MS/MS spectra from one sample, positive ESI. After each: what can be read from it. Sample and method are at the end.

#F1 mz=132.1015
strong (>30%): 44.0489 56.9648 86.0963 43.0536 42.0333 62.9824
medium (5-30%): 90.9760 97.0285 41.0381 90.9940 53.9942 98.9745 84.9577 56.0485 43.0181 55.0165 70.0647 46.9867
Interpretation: [M+H]+ of C6H13NO2; a weak lead is Leucine, CC(C)CC(N)C(=O)O or something close to it. Likely class: Carboxylic acids and derivatives. This scan alone may not settle the call. Estimated probability 0.63. RT 112 s.
Annotated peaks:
- 86.0963: C5H12N+ (CH2O2 lost)
- 70.0647: C4H8N+ (C2H6O2 lost)
- 56.0485: C3H6N+ (C3H8O2 lost)
- 44.0489: C2H6N+ (C4H8O2 lost)
- 43.0536: C3H7+ (C3H7NO2 lost)
- 43.0181: C2H3O+ (C4H11NO lost)
- 42.0333: C2H4N+ (C4H10O2 lost)
- 41.0381: C3H5+ (C3H9NO2 lost)
Structure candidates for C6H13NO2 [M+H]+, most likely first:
- 0.63 Leucine, CC(C)CC(N)C(=O)O
- 0.03 Isoleucine, CCC(C)C(N)C(=O)O
- 0.34 other

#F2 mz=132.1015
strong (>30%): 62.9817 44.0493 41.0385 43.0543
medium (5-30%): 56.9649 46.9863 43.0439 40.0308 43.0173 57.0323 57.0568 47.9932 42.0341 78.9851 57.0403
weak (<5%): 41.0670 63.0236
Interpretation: [M+H]+ of C6H13NO2; a weak lead is Leucine, CC(C)CC(N)C(=O)O or something close to it. Likely class: Carboxylic acids and derivatives. Estimated probability 0.62. RT 112 s.
Annotated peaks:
- 44.0493: C2H6N+ (C4H8O2 lost)
- 43.0543: C3H7+ (C3H7NO2 lost)
- 43.0173: C2H3O+ (C4H11NO lost)
- 42.0341: C2H4N+ (C4H10O2 lost)
- 41.0385: C3H5+ (C3H9NO2 lost)
Structure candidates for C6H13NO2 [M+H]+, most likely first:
- 0.62 Leucine, CC(C)CC(N)C(=O)O
- 0.05 Isoleucine, CCC(C)C(N)C(=O)O
- 0.33 other

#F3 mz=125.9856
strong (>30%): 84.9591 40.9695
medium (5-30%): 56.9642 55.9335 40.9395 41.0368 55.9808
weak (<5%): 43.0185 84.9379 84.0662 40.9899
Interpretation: Reads as inorganic or metal-containing ion. Estimated probability 0.80. RT 112 s.

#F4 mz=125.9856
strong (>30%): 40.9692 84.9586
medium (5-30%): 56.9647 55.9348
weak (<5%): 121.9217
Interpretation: Reads as inorganic or metal-containing ion. Estimated probability 0.80. RT 112 s.

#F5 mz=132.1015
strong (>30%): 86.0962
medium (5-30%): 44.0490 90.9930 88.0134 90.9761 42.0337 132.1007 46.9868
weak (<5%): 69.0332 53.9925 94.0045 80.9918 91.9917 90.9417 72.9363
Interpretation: [M+H]+ of C6H13NO2; a weak lead is Leucine, CC(C)CC(N)C(=O)O or something close to it. Likely class: Carboxylic acids and derivatives. This scan alone may not settle the call. Estimated probability 0.51. RT 113 s.
Annotated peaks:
- 132.1007: C6H14NO2+ (precursor)
- 86.0962: C5H12N+ (CH2O2 lost)
- 69.0332: C4H5O+ (C2H9NO lost)
- 44.0490: C2H6N+ (C4H8O2 lost)
- 42.0337: C2H4N+ (C4H10O2 lost)
Structure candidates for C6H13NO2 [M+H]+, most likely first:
- 0.51 Leucine, CC(C)CC(N)C(=O)O
- 0.09 Isoleucine, CCC(C)C(N)C(=O)O
- 0.40 other

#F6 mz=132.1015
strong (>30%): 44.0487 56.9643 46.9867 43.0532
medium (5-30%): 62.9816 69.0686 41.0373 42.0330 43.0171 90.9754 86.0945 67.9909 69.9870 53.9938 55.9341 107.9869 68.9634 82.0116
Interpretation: Composition C6H14NO2+; not identified further. This scan alone may not settle the call. RT 113 s.

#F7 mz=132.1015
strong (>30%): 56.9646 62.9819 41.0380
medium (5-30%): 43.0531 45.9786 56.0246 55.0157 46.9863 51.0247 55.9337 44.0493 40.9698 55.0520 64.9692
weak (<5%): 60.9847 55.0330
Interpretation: Composition C6H14NO2+; not identified further. This scan alone may not settle the call. Some main peaks are unassigned, so the spectrum may be mixed. RT 113 s.

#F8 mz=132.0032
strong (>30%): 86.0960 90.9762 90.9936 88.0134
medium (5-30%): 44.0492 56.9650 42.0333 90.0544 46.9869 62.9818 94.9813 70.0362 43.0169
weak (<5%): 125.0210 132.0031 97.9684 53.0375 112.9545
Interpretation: Probably not a sample metabolite as such: salt cluster ion, C3H4NO2Na2+. This scan alone may not settle the call. Estimated probability 0.95. RT 114 s.

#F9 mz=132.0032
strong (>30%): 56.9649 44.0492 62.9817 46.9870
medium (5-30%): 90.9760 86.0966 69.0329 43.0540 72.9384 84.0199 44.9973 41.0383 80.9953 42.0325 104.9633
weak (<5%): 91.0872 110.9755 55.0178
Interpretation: Probably not a sample metabolite as such: salt cluster ion, C3H4NO2Na2+. This scan alone may not settle the call. Estimated probability 0.95. RT 114 s.

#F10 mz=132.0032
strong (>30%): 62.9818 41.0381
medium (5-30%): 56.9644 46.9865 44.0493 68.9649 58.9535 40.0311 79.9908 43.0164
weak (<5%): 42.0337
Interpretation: Reads as inorganic or metal-containing ion. Estimated probability 0.80. RT 114 s.

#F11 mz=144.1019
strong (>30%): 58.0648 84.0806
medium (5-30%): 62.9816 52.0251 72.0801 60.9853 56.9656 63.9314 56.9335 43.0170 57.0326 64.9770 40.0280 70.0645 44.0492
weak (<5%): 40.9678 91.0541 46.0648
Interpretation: Best ion formula, uncertain: C7H14NO2+. Estimated probability 0.83. RT 114 s.
Annotated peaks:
- 84.0806: C5H10N+ (C2H4O2 lost)
- 72.0801: C4H10N+ (C3H4O2 lost)
- 70.0645: C4H8N+ (C3H6O2 lost)
- 58.0648: C3H8N+ (C4H6O2 lost)
- 57.0326: C3H5O+ (C4H9NO lost)
- 44.0492: C2H6N+
- 43.0170: C2H3O+

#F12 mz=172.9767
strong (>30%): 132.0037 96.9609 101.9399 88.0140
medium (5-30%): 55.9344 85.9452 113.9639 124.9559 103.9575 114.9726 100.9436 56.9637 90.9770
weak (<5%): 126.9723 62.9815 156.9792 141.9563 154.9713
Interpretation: Reads as inorganic or metal-containing ion. Estimated probability 0.80. RT 115 s.

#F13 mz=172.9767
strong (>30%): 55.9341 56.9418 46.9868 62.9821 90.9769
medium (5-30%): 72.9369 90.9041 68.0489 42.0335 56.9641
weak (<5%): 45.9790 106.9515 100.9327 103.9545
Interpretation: Reads as inorganic or metal-containing ion. Estimated probability 0.80. RT 115 s.

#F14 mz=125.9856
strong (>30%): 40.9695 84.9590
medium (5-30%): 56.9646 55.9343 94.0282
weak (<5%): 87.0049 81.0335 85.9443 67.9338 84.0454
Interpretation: Reads as inorganic or metal-containing ion. Estimated probability 0.80. RT 115 s.

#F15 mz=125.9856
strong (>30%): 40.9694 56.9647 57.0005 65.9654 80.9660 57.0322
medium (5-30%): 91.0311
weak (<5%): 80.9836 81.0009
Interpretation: Reads as inorganic or metal-containing ion. Estimated probability 0.65. RT 116 s.

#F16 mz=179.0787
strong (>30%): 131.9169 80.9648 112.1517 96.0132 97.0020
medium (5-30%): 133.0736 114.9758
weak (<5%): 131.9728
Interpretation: Composition C7H12N2NaO2+; not identified further. This ion alone may not settle the call. Some main peaks are unassigned, so the spectrum may be mixed. RT 116 s.

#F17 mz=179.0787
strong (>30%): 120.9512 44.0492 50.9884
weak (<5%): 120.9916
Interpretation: Best ion formula, uncertain: C7H12N2NaO2+. This ion alone may not settle the call. Some main peaks are unassigned, so the spectrum may be mixed. RT 116 s.

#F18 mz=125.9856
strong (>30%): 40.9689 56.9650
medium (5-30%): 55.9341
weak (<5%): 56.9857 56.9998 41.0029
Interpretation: Reads as inorganic or metal-containing ion. Estimated probability 0.80. RT 116 s.

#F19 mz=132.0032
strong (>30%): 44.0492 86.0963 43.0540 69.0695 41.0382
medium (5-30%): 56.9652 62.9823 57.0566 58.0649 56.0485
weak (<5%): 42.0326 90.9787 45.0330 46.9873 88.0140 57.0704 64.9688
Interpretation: Probably not a sample metabolite as such: salt cluster ion, C3H4NO2Na2+. This scan alone may not settle the call. Estimated probability 0.95. RT 117 s.

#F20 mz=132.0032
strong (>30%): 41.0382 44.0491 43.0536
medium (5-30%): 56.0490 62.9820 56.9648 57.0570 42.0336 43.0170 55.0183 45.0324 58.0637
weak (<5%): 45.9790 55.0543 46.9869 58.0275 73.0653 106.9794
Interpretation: Probably not a sample metabolite as such: salt cluster ion, C3H4NO2Na2+. This scan alone may not settle the call. Estimated probability 0.95. RT 117 s.

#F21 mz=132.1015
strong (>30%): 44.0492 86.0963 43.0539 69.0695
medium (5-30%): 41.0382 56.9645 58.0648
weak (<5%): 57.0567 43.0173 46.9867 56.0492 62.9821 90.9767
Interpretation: [M+H]+ of C6H13NO2; a weak lead is Isoleucine, CCC(C)C(N)C(=O)O or something close to it. Likely class: Carboxylic acids and derivatives. Estimated probability 0.66. RT 117 s.
Annotated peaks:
- 86.0963: C5H12N+ (CH2O2 lost)
- 69.0695: C5H9+ (CH5NO2 lost)
- 58.0648: C3H8N+ (C3H6O2 lost)
- 44.0492: C2H6N+ (C4H8O2 lost)
- 43.0539: C3H7+ (C3H7NO2 lost)
- 41.0382: C3H5+ (C3H9NO2 lost)
Structure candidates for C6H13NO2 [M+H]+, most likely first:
- 0.66 Isoleucine, CCC(C)C(N)C(=O)O
- 0.16 Leucine, CC(C)CC(N)C(=O)O
- 0.18 other

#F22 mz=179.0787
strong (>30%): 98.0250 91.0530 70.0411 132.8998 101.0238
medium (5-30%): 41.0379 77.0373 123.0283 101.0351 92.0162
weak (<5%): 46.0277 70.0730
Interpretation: Composition C7H12N2NaO2+; not identified further. This ion alone may not settle the call. RT 119 s.

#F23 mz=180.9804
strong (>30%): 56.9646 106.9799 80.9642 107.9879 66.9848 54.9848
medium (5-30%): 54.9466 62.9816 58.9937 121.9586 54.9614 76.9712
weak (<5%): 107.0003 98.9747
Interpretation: Reads as inorganic or metal-containing ion. Estimated probability 0.65. RT 119 s.

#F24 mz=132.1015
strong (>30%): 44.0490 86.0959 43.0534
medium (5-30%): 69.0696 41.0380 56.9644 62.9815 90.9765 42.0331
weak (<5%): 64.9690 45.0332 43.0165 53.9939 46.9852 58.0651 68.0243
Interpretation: [M+H]+ of C6H13NO2; a weak lead is Leucine, CC(C)CC(N)C(=O)O or something close to it. Likely class: Carboxylic acids and derivatives. Estimated probability 0.53. RT 120 s.
Annotated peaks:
- 86.0959: C5H12N+ (CH2O2 lost)
- 69.0696: C5H9+ (CH5NO2 lost)
- 44.0490: C2H6N+ (C4H8O2 lost)
- 43.0534: C3H7+ (C3H7NO2 lost)
- 42.0331: C2H4N+ (C4H10O2 lost)
- 41.0380: C3H5+ (C3H9NO2 lost)
Structure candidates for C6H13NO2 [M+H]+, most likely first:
- 0.53 Leucine, CC(C)CC(N)C(=O)O
- 0.10 Isoleucine, CCC(C)C(N)C(=O)O
- 0.37 other

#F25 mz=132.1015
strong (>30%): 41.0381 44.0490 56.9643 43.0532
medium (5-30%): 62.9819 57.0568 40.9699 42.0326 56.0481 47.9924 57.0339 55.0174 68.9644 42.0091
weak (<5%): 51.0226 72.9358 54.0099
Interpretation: [M+H]+ of C6H13NO2; a weak lead is Leucine, CC(C)CC(N)C(=O)O or something close to it. Estimated probability 0.61. RT 120 s.
Annotated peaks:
- 57.0339: C3H5O+ (C3H9NO lost)
- 55.0174: C3H3O+ (C3H11NO lost)
- 44.0490: C2H6N+ (C4H8O2 lost)
- 43.0532: C3H7+ (C3H7NO2 lost)
- 41.0381: C3H5+ (C3H9NO2 lost)
Structure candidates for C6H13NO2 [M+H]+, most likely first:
- 0.61 Leucine, CC(C)CC(N)C(=O)O
- 0.05 Isoleucine, CCC(C)C(N)C(=O)O
- 0.34 other

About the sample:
Sample origin: Aspergillus section Flavi
Instrument: Agilent Quadrupole Time-of-Flight LC/MS
Preparation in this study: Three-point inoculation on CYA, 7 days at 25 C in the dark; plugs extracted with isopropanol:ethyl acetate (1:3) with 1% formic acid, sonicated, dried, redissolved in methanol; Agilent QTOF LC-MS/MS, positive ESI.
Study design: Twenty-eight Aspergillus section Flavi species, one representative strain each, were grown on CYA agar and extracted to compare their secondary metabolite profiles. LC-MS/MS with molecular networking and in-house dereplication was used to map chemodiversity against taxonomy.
Sample metadata: material: agar culture plugs; extract: isopropanol:ethyl acetate (1:3) with 1% formic acid; medium: Czapek yeast agar (CYA); time: 7 days
Title: Chemodiversity in Aspergillus section Flavi
Repository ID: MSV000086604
